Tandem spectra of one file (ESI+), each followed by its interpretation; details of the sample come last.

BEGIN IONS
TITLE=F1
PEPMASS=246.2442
84.9605 7
88.0751 5 C4H10NO+ loss of C10H22O
123.0807 5
124.0853 5
228.2315 28 C14H30NO+ loss of H2O
229.2383 5
246.2435 100 C14H32NO2+ (precursor)
END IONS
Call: Tentative composition C14H32NO2+. A better scan would help confirm this. Confidence 0.77. Eluted at 4.5 min.
Structure candidates, most likely first: 2-[decyl(2-hydroxyethyl)amino]ethanol, CCCCCCCCCCN(CCO)CCO as [M+H]+ 32% | Myristic acid, CCCCCCCCCCCCCC(=O)O as [M+NH4]+ 5% | not listed 63%

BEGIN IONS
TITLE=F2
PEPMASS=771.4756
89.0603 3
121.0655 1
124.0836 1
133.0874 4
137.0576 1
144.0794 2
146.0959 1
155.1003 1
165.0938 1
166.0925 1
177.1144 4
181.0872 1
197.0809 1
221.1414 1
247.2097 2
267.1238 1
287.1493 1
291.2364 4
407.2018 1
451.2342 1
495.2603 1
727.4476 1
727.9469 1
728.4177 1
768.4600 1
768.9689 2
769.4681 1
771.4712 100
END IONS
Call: By mass alone: 89.0603 C4H9O2+. Possible markers: 89.0603 (polyethylene glycol unit). Formula: undetermined. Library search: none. Eluted at 6.9 min.

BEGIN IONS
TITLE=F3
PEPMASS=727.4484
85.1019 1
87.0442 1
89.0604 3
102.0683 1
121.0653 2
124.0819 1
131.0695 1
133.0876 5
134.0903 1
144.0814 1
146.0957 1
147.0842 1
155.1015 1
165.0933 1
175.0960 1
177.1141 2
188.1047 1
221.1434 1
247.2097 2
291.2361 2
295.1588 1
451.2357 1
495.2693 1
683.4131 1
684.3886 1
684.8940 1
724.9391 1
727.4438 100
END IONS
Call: By mass alone: 144.0814 C10H10N+, 89.0604 C4H9O2+, 87.0442 C4H7O2+, 85.1019 C6H13+. Possible markers: 89.0604 (polyethylene glycol unit). Formula: undetermined. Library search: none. Eluted at 6.9 min.

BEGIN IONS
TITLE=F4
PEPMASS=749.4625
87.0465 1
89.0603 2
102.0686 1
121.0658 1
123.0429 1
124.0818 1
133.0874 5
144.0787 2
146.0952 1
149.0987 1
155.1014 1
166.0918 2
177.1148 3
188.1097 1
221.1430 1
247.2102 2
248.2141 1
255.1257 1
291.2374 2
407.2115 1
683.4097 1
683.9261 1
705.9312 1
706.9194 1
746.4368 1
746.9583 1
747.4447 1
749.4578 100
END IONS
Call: By mass alone: 89.0603 C4H9O2+. Possible markers: 89.0603 (polyethylene glycol unit). Formula: undetermined. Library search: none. Eluted at 6.9 min.

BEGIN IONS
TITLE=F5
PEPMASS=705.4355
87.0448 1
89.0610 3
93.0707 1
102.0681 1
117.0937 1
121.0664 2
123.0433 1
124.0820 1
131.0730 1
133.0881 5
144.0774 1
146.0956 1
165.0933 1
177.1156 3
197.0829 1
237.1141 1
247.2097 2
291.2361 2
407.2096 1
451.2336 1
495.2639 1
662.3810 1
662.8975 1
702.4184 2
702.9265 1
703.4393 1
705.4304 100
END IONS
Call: By mass alone: 93.0707 C7H9+, 89.0610 C4H9O2+, 87.0448 C4H7O2+. Possible markers: 89.0610 (polyethylene glycol unit). Formula: undetermined. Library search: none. Eluted at 6.9 min.

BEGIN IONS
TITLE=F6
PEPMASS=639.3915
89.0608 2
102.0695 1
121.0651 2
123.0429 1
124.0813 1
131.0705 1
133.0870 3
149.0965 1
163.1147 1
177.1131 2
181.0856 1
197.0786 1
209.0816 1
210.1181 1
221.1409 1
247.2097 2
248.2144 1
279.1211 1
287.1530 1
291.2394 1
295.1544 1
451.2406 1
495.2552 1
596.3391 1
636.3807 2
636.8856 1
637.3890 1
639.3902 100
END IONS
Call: By mass alone: 89.0608 C4H9O2+. Possible markers: 89.0608 (polyethylene glycol unit). Formula: undetermined. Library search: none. Eluted at 6.9 min.

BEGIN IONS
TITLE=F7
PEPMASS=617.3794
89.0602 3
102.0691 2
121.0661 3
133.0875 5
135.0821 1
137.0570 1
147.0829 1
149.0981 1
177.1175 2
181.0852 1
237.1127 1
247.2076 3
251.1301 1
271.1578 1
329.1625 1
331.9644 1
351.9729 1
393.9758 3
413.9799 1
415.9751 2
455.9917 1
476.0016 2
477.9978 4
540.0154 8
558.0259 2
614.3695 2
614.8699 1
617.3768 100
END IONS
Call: By mass alone: 89.0602 C4H9O2+. Possible markers: 89.0602 (polyethylene glycol unit). Formula: undetermined. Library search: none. Eluted at 6.9 min.

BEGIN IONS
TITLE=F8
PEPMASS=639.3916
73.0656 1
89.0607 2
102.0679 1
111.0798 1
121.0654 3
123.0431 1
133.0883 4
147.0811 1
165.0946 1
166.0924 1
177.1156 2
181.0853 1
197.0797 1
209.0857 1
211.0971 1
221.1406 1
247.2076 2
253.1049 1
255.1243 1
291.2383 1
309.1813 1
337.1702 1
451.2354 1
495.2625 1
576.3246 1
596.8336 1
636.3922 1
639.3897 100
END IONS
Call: By mass alone: 89.0607 C4H9O2+, 73.0656 C4H9O+. Possible markers: 89.0607 (polyethylene glycol unit). Formula: undetermined. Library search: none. Eluted at 6.9 min.

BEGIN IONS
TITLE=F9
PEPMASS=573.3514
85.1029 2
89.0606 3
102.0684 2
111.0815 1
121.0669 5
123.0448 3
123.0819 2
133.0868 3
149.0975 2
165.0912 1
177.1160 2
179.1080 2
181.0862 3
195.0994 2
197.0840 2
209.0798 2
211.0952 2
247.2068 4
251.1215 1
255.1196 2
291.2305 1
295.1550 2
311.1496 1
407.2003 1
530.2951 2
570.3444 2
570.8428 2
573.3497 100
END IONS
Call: By mass alone: 111.0815 C7H11O+, 89.0606 C4H9O2+. Possible markers: 89.0606 (polyethylene glycol unit). Formula: undetermined. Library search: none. Eluted at 6.9 min.

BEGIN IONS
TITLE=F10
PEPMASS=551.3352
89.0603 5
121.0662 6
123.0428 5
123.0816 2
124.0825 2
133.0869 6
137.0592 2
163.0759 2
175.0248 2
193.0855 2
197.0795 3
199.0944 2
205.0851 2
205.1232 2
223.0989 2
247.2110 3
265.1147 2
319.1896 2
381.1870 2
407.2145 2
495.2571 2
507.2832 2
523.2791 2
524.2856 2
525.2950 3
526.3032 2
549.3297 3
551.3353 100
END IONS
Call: By mass alone: 123.0816 C8H11O+, 89.0603 C4H9O2+. Possible markers: 89.0603 (polyethylene glycol unit). Formula: undetermined. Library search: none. Eluted at 6.9 min.

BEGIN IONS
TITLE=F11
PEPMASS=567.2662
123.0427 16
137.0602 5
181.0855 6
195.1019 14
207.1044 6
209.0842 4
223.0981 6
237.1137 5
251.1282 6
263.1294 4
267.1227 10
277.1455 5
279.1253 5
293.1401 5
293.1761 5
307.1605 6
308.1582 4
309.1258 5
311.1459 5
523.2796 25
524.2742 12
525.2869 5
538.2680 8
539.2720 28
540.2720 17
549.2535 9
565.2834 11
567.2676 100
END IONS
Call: Losses from the precursor: H2O to 549.2535, CO to 539.2720, CO2 to 523.2796. Formula: undetermined. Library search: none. Eluted at 7.8 min.

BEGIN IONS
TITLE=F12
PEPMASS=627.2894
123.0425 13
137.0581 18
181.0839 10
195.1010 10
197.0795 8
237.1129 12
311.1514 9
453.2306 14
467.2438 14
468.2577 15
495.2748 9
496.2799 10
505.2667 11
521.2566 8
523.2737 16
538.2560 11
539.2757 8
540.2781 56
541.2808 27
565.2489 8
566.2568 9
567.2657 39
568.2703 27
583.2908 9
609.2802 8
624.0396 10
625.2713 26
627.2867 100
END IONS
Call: Losses from the precursor: H2O to 609.2802, C2H4O2 to 567.2657. Formula: undetermined. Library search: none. Eluted at 7.9 min.

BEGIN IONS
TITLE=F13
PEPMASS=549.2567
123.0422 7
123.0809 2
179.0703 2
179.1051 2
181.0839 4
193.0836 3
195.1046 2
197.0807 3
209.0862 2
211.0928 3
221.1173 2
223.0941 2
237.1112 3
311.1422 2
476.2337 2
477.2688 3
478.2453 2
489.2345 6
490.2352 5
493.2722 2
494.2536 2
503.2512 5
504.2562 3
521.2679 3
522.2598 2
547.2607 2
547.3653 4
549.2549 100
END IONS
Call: Losses from the precursor: CH2O2 to 503.2512, C2H4O2 to 489.2345. Tentative formulas, best first: C26H37N4O9+ (81% of fragment height). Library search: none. Eluted at 8.4 min.

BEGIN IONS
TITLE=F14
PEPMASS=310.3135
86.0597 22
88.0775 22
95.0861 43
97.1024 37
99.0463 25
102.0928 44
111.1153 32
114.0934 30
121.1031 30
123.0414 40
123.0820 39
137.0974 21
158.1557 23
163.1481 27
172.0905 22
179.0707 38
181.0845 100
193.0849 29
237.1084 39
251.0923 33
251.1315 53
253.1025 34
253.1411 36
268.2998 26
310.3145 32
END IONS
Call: By mass alone: 97.1024 C7H13+, 95.0861 C7H11+, 86.0597 C4H8NO+. Formula: undetermined. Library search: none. Eluted at 9.0 min.

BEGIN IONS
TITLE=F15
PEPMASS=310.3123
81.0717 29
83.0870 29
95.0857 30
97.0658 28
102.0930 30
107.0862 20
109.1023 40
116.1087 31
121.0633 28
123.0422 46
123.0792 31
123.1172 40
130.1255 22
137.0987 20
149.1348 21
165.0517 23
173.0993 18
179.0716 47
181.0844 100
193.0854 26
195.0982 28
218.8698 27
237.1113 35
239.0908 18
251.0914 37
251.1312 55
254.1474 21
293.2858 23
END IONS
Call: Tentative composition C20H40NO+. A better scan would help confirm this. Some main peaks are unassigned, so the spectrum may be mixed. Eluted at 9.2 min.

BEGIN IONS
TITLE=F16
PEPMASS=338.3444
69.0708 38 C5H9+
81.0700 31 C6H9+
83.0858 99 C6H11+
86.0607 28 C4H8NO+
88.0751 27 C4H10NO+
93.0707 42 C7H9+
95.0860 85 C7H11+
97.0650 46 C6H9O+
97.1020 100 C7H13+
100.0761 68 C5H10NO+
102.0920 31 C5H12NO+
107.0857 63 C8H11+
109.1029 52
111.0814 46 C7H11O+
111.1169 33 C8H15+
114.0914 66 C6H12NO+
121.1019 60 C9H13+
123.1181 29 C9H15+
125.0956 44 C8H13O+
128.1069 36 C7H14NO+
135.1177 93 C10H15+
139.1126 31 C9H15O+ loss of C13H29N
149.1331 66 C11H17+ loss of C11H27NO
156.1402 28
163.1490 33 C12H19+ loss of C10H25NO
303.3067 31 C22H39+ loss of H2O + NH3
321.3198 32
338.3438 59 C22H44NO+ (precursor)
END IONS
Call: Likely formula C22H43NO ([M+H]+, ion C22H44NO+). Class: Fatty Acyls. Confidence 0.95. Eluted at 9.7 min.

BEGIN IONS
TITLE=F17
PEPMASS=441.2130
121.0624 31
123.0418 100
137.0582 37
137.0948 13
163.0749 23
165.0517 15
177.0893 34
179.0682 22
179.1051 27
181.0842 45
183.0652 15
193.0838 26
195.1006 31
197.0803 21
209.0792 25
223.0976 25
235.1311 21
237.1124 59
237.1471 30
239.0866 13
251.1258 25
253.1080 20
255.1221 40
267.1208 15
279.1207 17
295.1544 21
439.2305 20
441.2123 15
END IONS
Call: Tentative formulas, best first: C23H29N4O5+ (96% of fragment height). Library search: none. Eluted at 10.0 min.

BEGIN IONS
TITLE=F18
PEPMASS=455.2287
121.0621 36
123.0426 100
123.0804 20 C8H11O+
137.0576 32
163.0747 19 C10H11O2+
165.0520 27
179.0695 25
179.1045 27 C9H16NaO2+
181.0839 35
183.0635 25
193.0836 35 C9H14NaO3+
195.0998 35
197.0791 32
207.1005 17
209.0803 71
211.0938 17 C9H16NaO4+
221.1158 24
223.0970 29 C12H15O4+
235.1342 22
237.1117 39
255.1239 23
265.1042 16 C12H18NaO5+ loss of C9H18O4
267.1187 27
269.1408 17
325.1655 27 C17H25O6+ loss of C4H11NaO3
453.2135 19
453.2454 23
455.2249 24 C21H36NaO9+ (precursor)
END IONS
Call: Likely formula C21H36O9 ([M+Na]+, ion C21H36NaO9+). Confidence 0.82. Eluted at 10.1 min.

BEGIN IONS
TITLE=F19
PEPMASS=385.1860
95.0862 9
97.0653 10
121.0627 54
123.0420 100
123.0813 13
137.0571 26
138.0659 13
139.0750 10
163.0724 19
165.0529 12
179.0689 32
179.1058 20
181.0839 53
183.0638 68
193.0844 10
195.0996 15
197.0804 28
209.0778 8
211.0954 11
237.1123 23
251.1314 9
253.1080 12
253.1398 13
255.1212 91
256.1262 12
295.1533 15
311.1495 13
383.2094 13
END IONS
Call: Reads as calcium adduct ion (CaC17H33N2O3S+). Confidence 0.59. Eluted at 10.1 min.

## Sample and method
Organism or sample type: Ceratotherium simum simum
Mass spectrometer: maXis
Preparation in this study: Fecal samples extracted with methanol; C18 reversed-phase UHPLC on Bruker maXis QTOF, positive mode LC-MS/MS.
Extract: methanol
Material: feces
Method: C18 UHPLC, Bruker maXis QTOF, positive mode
Project: SD Zoo - Rhino fecal samples 2019 - QTOF
